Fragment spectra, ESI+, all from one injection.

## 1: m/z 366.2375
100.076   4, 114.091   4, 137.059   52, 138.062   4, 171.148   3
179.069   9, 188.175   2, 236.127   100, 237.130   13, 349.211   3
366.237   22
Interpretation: Likely formula C19H31N3O4 ([M+H]+, ion C19H32N3O4+). Elutes at 160 s.
Fragment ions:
  m/z 366.237 C19H32N3O4+ precursor
  m/z 236.127 C13H18NO3+
  m/z 179.069 C10H11O3+
  m/z 137.059 C8H9O2+
  m/z 114.091 C6H12NO+
  m/z 100.076 C5H10NO+

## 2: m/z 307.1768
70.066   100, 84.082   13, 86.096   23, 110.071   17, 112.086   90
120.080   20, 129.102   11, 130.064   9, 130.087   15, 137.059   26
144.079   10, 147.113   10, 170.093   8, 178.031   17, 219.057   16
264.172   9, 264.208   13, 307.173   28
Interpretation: Fragments with one fitting formula: 86.096 C5H12N+, 84.082 C5H10N+, 70.066 C4H8N+. Possible markers: 86.096 (leucine or isoleucine immonium), 70.066 (proline immonium). No formula scored well. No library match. Elutes at 162 s.

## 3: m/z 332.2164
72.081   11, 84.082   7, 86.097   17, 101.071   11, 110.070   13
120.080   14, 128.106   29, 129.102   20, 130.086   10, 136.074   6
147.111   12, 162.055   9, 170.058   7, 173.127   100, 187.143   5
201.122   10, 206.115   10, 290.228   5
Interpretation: Likely formula C15H29N3O5 ([M+H]+, ion C15H30N3O5+). Elutes at 164 s.
Fragment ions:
  m/z 206.115 C12H16NO2+
  m/z 201.122 C9H17N2O3+
  m/z 187.143 C9H19N2O2+
  m/z 173.127 C8H17N2O2+
  m/z 170.058 C11H8NO+
  m/z 162.055 C9H8NO2+
  m/z 147.111 C6H15N2O2+
  m/z 136.074 C8H10NO+
  m/z 130.086 C6H12NO2+
  m/z 129.102 C6H13N2O+
  m/z 128.106 C7H14NO+
  m/z 120.080 C8H10N+
  m/z 110.070 C5H8N3+
  m/z 101.071 C4H9N2O+
  m/z 86.097 C5H12N+
  m/z 84.082 C5H10N+
  m/z 72.081 C4H10N+
Chance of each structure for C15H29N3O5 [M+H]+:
  0.19 Thr-Val-Ile, CCC(C)C(NC(=O)C(NC(=O)C(N)C(C)O)C(C)C)C(=O)O
  0.17 Thr-Val-Leu, CC(C)CC(NC(=O)C(NC(=O)C(N)C(C)O)C(C)C)C(=O)O
  0.64 not listed

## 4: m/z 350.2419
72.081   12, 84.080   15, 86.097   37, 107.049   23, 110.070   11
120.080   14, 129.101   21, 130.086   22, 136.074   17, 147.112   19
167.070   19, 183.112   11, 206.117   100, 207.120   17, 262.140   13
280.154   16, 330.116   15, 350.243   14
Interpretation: Likely formula C19H31N3O3 ([M+H]+, ion C19H32N3O3+). A better scan would help confirm this. Elutes at 169 s.
Fragment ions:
  m/z 350.243 C19H32N3O3+ precursor
  m/z 262.140 C15H20NO3+ (C4H12N2 lost)
  m/z 206.117 C12H16NO2+
  m/z 183.112 C9H15N2O2+
  m/z 167.070 C9H11O3+
  m/z 147.112 C6H15N2O2+
  m/z 136.074 C8H10NO+
  m/z 130.086 C6H12NO2+
  m/z 129.101 C6H13N2O+
  m/z 120.080 C8H10N+
  m/z 110.070 C5H8N3+
  m/z 107.049 C7H7O+
  m/z 86.097 C5H12N+
  m/z 84.080 C5H10N+
  m/z 72.081 C4H10N+
Chance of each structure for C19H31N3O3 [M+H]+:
  0.11 CCC(=O)NCCCCNCCCNC(=O)CCc1ccc(O)cc1 (in silico)
  0.89 not listed

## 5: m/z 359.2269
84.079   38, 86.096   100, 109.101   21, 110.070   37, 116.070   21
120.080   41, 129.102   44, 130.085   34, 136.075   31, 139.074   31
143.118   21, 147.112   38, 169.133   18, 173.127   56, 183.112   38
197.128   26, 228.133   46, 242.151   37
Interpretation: Likely formula C16H30N4O5 ([M+H]+, ion C16H31N4O5+). A better scan would help confirm this. Elutes at 170 s.
Fragment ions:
  m/z 228.133 C10H18N3O3+
  m/z 197.128 C10H17N2O2+
  m/z 183.112 C9H15N2O2+
  m/z 173.127 C8H17N2O2+
  m/z 169.133 C9H17N2O+
  m/z 147.112 C6H15N2O2+
  m/z 143.118 C7H15N2O+
  m/z 139.074 C8H11O2+
  m/z 136.075 C8H10NO+
  m/z 130.085 C6H12NO2+
  m/z 129.102 C6H13N2O+
  m/z 120.080 C8H10N+
  m/z 116.070 C5H10NO2+
  m/z 110.070 C5H8N3+
  m/z 109.101 C8H13+
  m/z 86.096 C5H12N+
  m/z 84.079 C5H10N+

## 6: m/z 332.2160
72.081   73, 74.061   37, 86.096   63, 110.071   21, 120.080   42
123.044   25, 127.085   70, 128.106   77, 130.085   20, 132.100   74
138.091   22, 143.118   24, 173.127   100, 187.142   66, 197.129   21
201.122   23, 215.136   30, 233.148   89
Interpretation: Likely formula C15H29N3O5 ([M+H]+, ion C15H30N3O5+). Elutes at 176 s.
Fragment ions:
  m/z 233.148 C10H21N2O4+ (C5H9NO lost)
  m/z 215.136 C10H19N2O3+
  m/z 201.122 C9H17N2O3+
  m/z 197.129 C10H17N2O2+
  m/z 187.142 C9H19N2O2+
  m/z 173.127 C8H17N2O2+
  m/z 143.118 C7H15N2O+
  m/z 138.091 C8H12NO+
  m/z 132.100 C6H14NO2+
  m/z 130.085 C6H12NO2+
  m/z 128.106 C7H14NO+
  m/z 127.085 C6H11N2O+
  m/z 123.044 C7H7O2+
  m/z 120.080 C8H10N+
  m/z 110.071 C5H8N3+
  m/z 86.096 C5H12N+
  m/z 74.061 C3H8NO+
  m/z 72.081 C4H10N+
Chance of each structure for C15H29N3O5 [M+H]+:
  0.09 Val-Thr-Ile, CCC(C)C(NC(=O)C(NC(=O)C(N)C(C)C)C(C)O)C(=O)O
  0.04 Val-Thr-Leu, CC(C)CC(NC(=O)C(NC(=O)C(N)C(C)C)C(C)O)C(=O)O
  0.87 not listed

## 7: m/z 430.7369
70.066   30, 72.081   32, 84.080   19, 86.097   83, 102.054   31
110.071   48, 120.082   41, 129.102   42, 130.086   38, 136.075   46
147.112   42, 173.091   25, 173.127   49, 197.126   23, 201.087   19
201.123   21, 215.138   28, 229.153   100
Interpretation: Fragments with one fitting formula: 102.054 C4H8NO2+, 86.097 C5H12N+, 84.080 C5H10N+, 72.081 C4H10N+, 70.066 C4H8N+. Possible markers: 86.097 (leucine or isoleucine immonium), 84.080 (lysine or pipecolate immonium), 70.066 (proline immonium). No formula scored well. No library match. Elutes at 179 s.

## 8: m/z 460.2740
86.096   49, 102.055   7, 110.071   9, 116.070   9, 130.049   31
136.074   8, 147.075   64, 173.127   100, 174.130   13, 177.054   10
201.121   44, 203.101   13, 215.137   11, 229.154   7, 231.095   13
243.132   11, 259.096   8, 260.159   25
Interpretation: Likely formula C20H37N5O7 ([M+H]+, ion C20H38N5O7+). Elutes at 179 s.
Fragment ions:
  m/z 260.159 C11H22N3O4+
  m/z 243.132 C11H19N2O4+
  m/z 231.095 C9H15N2O5+
  m/z 229.154 C11H21N2O3+
  m/z 215.137 C10H19N2O3+
  m/z 203.101 C8H15N2O4+
  m/z 201.121 C9H17N2O3+
  m/z 177.054 C10H9O3+
  m/z 173.127 C8H17N2O2+
  m/z 147.075 C5H11N2O3+
  m/z 130.049 C5H8NO3+
  m/z 116.070 C5H10NO2+
  m/z 110.071 C5H8N3+
  m/z 102.055 C4H8NO2+
  m/z 86.096 C5H12N+

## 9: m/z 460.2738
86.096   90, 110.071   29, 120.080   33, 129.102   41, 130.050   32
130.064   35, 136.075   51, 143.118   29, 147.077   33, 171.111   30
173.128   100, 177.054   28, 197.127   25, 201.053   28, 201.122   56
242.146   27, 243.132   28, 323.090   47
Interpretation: Likely formula C20H37N5O7 ([M+H]+, ion C20H38N5O7+). Elutes at 180 s.
Fragment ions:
  m/z 243.132 C11H19N2O4+
  m/z 201.122 C9H17N2O3+
  m/z 201.053 C12H9O3+
  m/z 197.127 C10H17N2O2+
  m/z 177.054 C10H9O3+
  m/z 173.128 C8H17N2O2+
  m/z 171.111 C8H15N2O2+
  m/z 147.077 C5H11N2O3+
  m/z 143.118 C7H15N2O+
  m/z 136.075 C8H10NO+
  m/z 130.064 C9H8N+
  m/z 130.050 C5H8NO3+
  m/z 129.102 C6H13N2O+
  m/z 120.080 C8H10N+
  m/z 110.071 C5H8N3+
  m/z 86.096 C5H12N+

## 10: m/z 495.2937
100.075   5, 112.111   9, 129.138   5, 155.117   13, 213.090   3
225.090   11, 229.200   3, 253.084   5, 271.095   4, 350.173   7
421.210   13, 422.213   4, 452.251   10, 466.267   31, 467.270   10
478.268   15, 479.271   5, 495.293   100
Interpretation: Likely formula C28H38N4O4 ([M+H]+, ion C28H39N4O4+). Class: Macrolactams. Elutes at 184 s.
Fragment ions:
  m/z 495.293 C28H39N4O4+ precursor
  m/z 478.268 C28H36N3O4+ (NH3 lost)
  m/z 466.267 C27H36N3O4+ (CH3N lost)
  m/z 452.251 C26H34N3O4+ (C2H5N lost)
  m/z 421.210 C25H29N2O4+ (C3H10N2 lost)
  m/z 350.173 C22H24NO3+
  m/z 253.084 C16H13O3+
  m/z 229.200 C11H25N4O+
  m/z 225.090 C15H13O2+
  m/z 213.090 C14H13O2+
  m/z 155.117 C8H15N2O+
  m/z 129.138 C7H17N2+
  m/z 112.111 C7H14N+
  m/z 100.075 C5H10NO+
Chance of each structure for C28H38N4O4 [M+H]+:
  0.17 O=C1CC2NCCCNCCCCN(CCCN1)C(=O)CCc1ccc(O)c(c1)Oc1ccc2cc1 (in silico)
  0.83 not listed

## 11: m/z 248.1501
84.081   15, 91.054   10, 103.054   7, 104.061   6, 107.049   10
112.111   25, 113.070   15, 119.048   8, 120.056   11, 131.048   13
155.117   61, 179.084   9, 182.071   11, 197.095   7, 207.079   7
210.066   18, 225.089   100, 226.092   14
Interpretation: Fragments with one fitting formula: 112.111 C7H14N+, 84.081 C5H10N+. No formula scored well. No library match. Elutes at 184 s.

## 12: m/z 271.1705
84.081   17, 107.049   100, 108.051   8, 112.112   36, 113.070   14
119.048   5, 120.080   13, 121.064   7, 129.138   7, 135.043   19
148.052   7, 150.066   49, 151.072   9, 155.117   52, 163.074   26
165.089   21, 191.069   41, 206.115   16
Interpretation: Fragments with one fitting formula: 129.138 C7H17N2+, 112.112 C7H14N+, 84.081 C5H10N+. Possible markers: 84.081 (lysine or pipecolate immonium). No formula scored well. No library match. Elutes at 186 s.

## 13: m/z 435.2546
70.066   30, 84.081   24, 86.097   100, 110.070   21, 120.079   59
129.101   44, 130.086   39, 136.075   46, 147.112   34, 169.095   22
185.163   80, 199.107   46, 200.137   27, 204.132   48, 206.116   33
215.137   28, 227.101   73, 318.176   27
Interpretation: Fragments with one fitting formula: 86.097 C5H12N+, 84.081 C5H10N+, 70.066 C4H8N+. Possible markers: 86.097 (leucine or isoleucine immonium), 84.081 (lysine or pipecolate immonium), 70.066 (proline immonium). No formula scored well. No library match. Elutes at 187 s.

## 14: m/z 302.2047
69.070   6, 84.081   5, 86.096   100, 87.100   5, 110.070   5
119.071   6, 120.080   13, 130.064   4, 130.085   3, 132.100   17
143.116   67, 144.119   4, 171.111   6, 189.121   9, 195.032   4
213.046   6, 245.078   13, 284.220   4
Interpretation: Best ion formula, uncertain: C14H28N3O4+. Elutes at 191 s.
Fragment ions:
  m/z 189.121 C8H17N2O3+
  m/z 171.111 C8H15N2O2+
  m/z 143.116 C7H15N2O+
  m/z 132.100 C6H14NO2+
  m/z 120.080 C8H10N+
  m/z 110.070 C5H8N3+
  m/z 86.096 C5H12N+
  m/z 84.081 C5H10N+
  m/z 69.070 C5H9+

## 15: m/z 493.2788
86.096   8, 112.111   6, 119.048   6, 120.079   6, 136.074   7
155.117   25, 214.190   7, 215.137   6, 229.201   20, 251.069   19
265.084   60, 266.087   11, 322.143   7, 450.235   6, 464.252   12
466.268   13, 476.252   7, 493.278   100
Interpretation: Tentatively O=C1CC2NCCCNCCCCN(CCCN1)C(=O)C1c3c(cccc32)OC1c1ccc(O)cc1 or a related isomer (C28H36N4O4, [M+H]+). Elutes at 193 s.
Fragment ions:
  m/z 493.278 C28H37N4O4+ precursor
  m/z 476.252 C28H34N3O4+ (NH3 lost)
  m/z 466.268 C27H36N3O4+ (HCN lost)
  m/z 464.252 C27H34N3O4+ (CH3N lost)
  m/z 450.235 C26H32N3O4+ (C2H5N lost)
  m/z 322.143 C20H20NO3+
  m/z 265.084 C17H13O3+
  m/z 251.069 C16H11O3+
  m/z 229.201 C11H25N4O+
  m/z 215.137 C10H19N2O3+
  m/z 214.190 C11H24N3O+
  m/z 155.117 C8H15N2O+
  m/z 136.074 C8H10NO+
  m/z 120.079 C8H10N+
  m/z 119.048 C8H7O+
  m/z 112.111 C7H14N+
  m/z 86.096 C5H12N+
Chance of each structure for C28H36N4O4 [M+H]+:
  0.27 O=C1C2c3cc(ccc3OC2c2ccc(O)cc2)C2CC(O)=NCCCN1CCCCNCCCN2
  0.15 O=C1CC2NCCCNCCCCN(CCCN1)C(=O)C=Cc1ccc(O)c(c1)Oc1ccc2cc1
  0.14 O=C1CC2NCCCNCCCCN(CCCN1)C(=O)C1c3c(cccc32)OC1c1ccc(O)cc1
  0.44 not listed

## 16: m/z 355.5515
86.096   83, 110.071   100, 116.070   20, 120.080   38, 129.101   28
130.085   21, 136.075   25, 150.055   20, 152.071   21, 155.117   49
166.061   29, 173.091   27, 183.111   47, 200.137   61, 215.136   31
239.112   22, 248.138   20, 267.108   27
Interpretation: Fragments with one fitting formula: 116.070 C5H10NO2+, 86.096 C5H12N+. Possible markers: 86.096 (leucine or isoleucine immonium). No formula scored well. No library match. Elutes at 193 s.

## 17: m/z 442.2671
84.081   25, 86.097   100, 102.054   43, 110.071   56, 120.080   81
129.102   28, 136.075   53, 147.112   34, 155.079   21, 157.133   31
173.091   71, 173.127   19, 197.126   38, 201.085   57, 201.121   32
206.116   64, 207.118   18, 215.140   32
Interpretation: Likely formula C25H35N3O4 ([M+H]+, ion C25H36N3O4+). A better scan would help confirm this. Elutes at 200 s.
Fragment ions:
  m/z 206.116 C12H16NO2+
  m/z 201.121 C9H17N2O3+
  m/z 201.085 C8H13N2O4+
  m/z 197.126 C10H17N2O2+
  m/z 173.127 C8H17N2O2+
  m/z 173.091 C7H13N2O3+
  m/z 157.133 C8H17N2O+
  m/z 155.079 C7H11N2O2+
  m/z 147.112 C6H15N2O2+
  m/z 136.075 C8H10NO+
  m/z 129.102 C6H13N2O+
  m/z 120.080 C8H10N+
  m/z 110.071 C5H8N3+
  m/z 102.054 C4H8NO2+
  m/z 86.097 C5H12N+
  m/z 84.081 C5H10N+
Chance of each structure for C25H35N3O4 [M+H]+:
  0.13 NCCCCN(CCCNC(=O)CCc1ccc(O)cc1)C(=O)CCc1ccc(O)cc1 (in silico)
  0.05 O=C(CCc1ccc(O)cc1)NCCCCNCCCNC(=O)CCc1ccc(O)cc1 (in silico)
  0.82 not listed

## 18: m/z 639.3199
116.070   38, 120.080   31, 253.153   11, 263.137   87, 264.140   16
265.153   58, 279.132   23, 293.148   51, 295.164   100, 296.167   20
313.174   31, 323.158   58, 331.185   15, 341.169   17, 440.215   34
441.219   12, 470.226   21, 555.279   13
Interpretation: Best ion formula, uncertain: C30H47N4O11+. Elutes at 202 s.
Fragment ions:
  m/z 323.158 C16H23N2O5+
  m/z 313.174 C15H25N2O5+
  m/z 295.164 C15H23N2O4+
  m/z 293.148 C15H21N2O4+
  m/z 279.132 C14H19N2O4+
  m/z 265.153 C14H21N2O3+
  m/z 263.137 C14H19N2O3+
  m/z 253.153 C13H21N2O3+
  m/z 120.080 C8H10N+
  m/z 116.070 C5H10NO2+
Chance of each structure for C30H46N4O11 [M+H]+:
  0.14 CC(C)CC(NC(=O)C(NCC(=O)C(O)C(O)C(O)CO)C(C)O)C(=O)NC(Cc1ccccc1)C(=O)N1CCCC1C(=O)O (in silico)
  0.86 not listed

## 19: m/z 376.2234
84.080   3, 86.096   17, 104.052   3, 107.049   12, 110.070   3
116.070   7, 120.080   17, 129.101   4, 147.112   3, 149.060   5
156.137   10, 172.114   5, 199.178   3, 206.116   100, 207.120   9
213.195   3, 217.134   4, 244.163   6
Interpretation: Likely formula C17H33N3O4S ([M+H]+, ion C17H34N3O4S+). A better scan would help confirm this. Elutes at 203 s.
Fragment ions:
  m/z 244.163 C11H22N3O3+
  m/z 206.116 C12H16NO2+
  m/z 172.114 C9H18NS+
  m/z 156.137 C9H18NO+
  m/z 149.060 C9H9O2+
  m/z 129.101 C6H13N2O+
  m/z 120.080 C8H10N+
  m/z 116.070 C5H10NO2+
  m/z 107.049 C7H7O+
  m/z 86.096 C5H12N+

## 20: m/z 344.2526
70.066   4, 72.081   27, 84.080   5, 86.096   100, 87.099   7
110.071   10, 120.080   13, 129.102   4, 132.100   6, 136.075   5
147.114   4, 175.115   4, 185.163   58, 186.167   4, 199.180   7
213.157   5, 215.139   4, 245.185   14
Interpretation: Tentatively Val-Leu-Ile, CCC(C)C(NC(=O)C(CC(C)C)NC(=O)C(N)C(C)C)C(=O)O or a related isomer (C17H33N3O4, [M+H]+). Elutes at 204 s.
Fragment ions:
  m/z 245.185 C12H25N2O3+ (C5H9NO lost)
  m/z 215.139 C10H19N2O3+
  m/z 213.157 C11H21N2O2+
  m/z 199.180 C11H23N2O+
  m/z 185.163 C10H21N2O+
  m/z 136.075 C8H10NO+
  m/z 132.100 C6H14NO2+
  m/z 120.080 C8H10N+
  m/z 110.071 C5H8N3+
  m/z 86.096 C5H12N+
  m/z 84.080 C5H10N+
  m/z 72.081 C4H10N+
  m/z 70.066 C4H8N+
Chance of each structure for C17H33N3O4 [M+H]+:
  0.06 Val-Ile-Ile, CCC(C)C(NC(=O)C(NC(=O)C(N)C(C)C)C(C)CC)C(=O)O
  0.04 Val-Ile-Leu, CCC(C)C(NC(=O)C(N)C(C)C)C(=O)NC(CC(C)C)C(=O)O
  0.03 Val-Leu-Ile, CCC(C)C(NC(=O)C(CC(C)C)NC(=O)C(N)C(C)C)C(=O)O
  0.87 not listed

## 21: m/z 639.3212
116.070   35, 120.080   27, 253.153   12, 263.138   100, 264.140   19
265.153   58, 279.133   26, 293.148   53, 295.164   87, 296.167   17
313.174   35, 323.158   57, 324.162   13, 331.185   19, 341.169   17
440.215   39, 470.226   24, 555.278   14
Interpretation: Best ion formula, uncertain: C30H47N4O11+. Elutes at 204 s.
Fragment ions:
  m/z 331.185 C15H27N2O6+
  m/z 323.158 C16H23N2O5+
  m/z 295.164 C15H23N2O4+
  m/z 293.148 C15H21N2O4+
  m/z 279.133 C14H19N2O4+
  m/z 265.153 C14H21N2O3+
  m/z 263.138 C14H19N2O3+
  m/z 253.153 C13H21N2O3+
  m/z 120.080 C8H10N+
  m/z 116.070 C5H10NO2+
Chance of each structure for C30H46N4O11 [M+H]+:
  0.14 CC(C)CC(NC(=O)C(NCC(=O)C(O)C(O)C(O)CO)C(C)O)C(=O)NC(Cc1ccccc1)C(=O)N1CCCC1C(=O)O (in silico)
  0.86 not listed

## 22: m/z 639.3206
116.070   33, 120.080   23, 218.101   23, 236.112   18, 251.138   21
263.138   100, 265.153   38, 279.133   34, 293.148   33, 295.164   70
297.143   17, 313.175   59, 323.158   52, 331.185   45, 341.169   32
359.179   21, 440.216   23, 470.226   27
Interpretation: Likely formula C30H46N4O11 ([M+H]+, ion C30H47N4O11+). Class: Carboxylic acids and derivatives. A better scan would help confirm this. Elutes at 207 s.
Fragment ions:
  m/z 297.143 C14H21N2O5+
  m/z 295.164 C15H23N2O4+
  m/z 293.148 C15H21N2O4+
  m/z 279.133 C14H19N2O4+
  m/z 265.153 C14H21N2O3+
  m/z 263.138 C14H19N2O3+
  m/z 251.138 C13H19N2O3+
  m/z 236.112 C9H18NO6+
  m/z 218.101 C9H16NO5+
  m/z 120.080 C8H10N+
  m/z 116.070 C5H10NO2+
Chance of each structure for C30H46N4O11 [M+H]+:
  0.15 CC(C)CC(NC(=O)C(NCC(=O)C(O)C(O)C(O)CO)C(C)O)C(=O)NC(Cc1ccccc1)C(=O)N1CCCC1C(=O)O (in silico)
  0.85 not listed

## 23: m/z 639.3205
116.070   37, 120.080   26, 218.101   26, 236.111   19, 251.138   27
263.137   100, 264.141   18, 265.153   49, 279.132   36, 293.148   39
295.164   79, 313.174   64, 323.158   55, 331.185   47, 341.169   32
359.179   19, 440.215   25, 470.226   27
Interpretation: Likely formula C30H46N4O11 ([M+H]+, ion C30H47N4O11+). A better scan would help confirm this. Elutes at 209 s.
Fragment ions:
  m/z 323.158 C16H23N2O5+
  m/z 295.164 C15H23N2O4+
  m/z 293.148 C15H21N2O4+
  m/z 279.132 C14H19N2O4+
  m/z 265.153 C14H21N2O3+
  m/z 263.137 C14H19N2O3+
  m/z 251.138 C13H19N2O3+
  m/z 236.111 C9H18NO6+
  m/z 218.101 C9H16NO5+
  m/z 120.080 C8H10N+
  m/z 116.070 C5H10NO2+
Chance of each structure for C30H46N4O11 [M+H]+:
  0.15 CC(C)CC(NC(=O)C(NCC(=O)C(O)C(O)C(O)CO)C(C)O)C(=O)NC(Cc1ccccc1)C(=O)N1CCCC1C(=O)O (in silico)
  0.85 not listed

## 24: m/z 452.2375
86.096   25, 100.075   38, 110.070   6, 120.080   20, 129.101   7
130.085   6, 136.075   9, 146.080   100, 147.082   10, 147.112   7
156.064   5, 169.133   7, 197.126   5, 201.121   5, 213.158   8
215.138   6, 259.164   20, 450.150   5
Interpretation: Likely formula C22H33N3O7 ([M+H]+, ion C22H34N3O7+). Elutes at 209 s.
Fragment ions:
  m/z 259.164 C12H23N2O4+
  m/z 215.138 C10H19N2O3+
  m/z 213.158 C11H21N2O2+
  m/z 201.121 C9H17N2O3+
  m/z 197.126 C10H17N2O2+
  m/z 169.133 C9H17N2O+
  m/z 156.064 C7H10NO3+
  m/z 147.112 C6H15N2O2+
  m/z 146.080 C6H12NO3+
  m/z 136.075 C8H10NO+
  m/z 130.085 C6H12NO2+
  m/z 129.101 C6H13N2O+
  m/z 120.080 C8H10N+
  m/z 110.070 C5H8N3+
  m/z 100.075 C5H10NO+
  m/z 86.096 C5H12N+

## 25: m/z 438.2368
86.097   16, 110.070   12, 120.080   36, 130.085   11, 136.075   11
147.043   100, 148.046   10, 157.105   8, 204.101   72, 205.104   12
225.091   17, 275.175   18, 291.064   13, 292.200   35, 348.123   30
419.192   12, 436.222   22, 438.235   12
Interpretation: Tentatively Dicoumaroyl Spermidine, O=C(C=Cc1ccc(O)cc1)NCCCCNCCCNC(=O)C=Cc1ccc(O)cc1 (C25H31N3O4, [M+H]+). Elutes at 210 s.
Fragment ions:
  m/z 438.235 C25H32N3O4+ precursor
  m/z 292.200 C16H26N3O2+
  m/z 225.091 C15H13O2+
  m/z 204.101 C12H14NO2+
  m/z 147.043 C9H7O2+
  m/z 136.075 C8H10NO+
  m/z 130.085 C6H12NO2+
  m/z 120.080 C8H10N+
  m/z 110.070 C5H8N3+
  m/z 86.097 C5H12N+
Chance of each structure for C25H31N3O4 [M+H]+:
  0.56 Dicoumaroyl Spermidine, O=C(C=Cc1ccc(O)cc1)NCCCCNCCCNC(=O)C=Cc1ccc(O)cc1
  0.14 O=C1CC(c2ccc(O)cc2)NCCCN(C(=O)C=Cc2ccc(O)cc2)CCCCN1
  0.30 not listed

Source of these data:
Organism or sample type: Mus musculus
Instrument: maXis
Preparation in this study: Fecal samples extracted with methanol; C18 reversed-phase UHPLC, Bruker maXis Impact, positive polarity LC-MS/MS.
Extract: methanol
Method: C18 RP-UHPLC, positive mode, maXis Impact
Material: feces
Data set: SEED Mouse Fecal
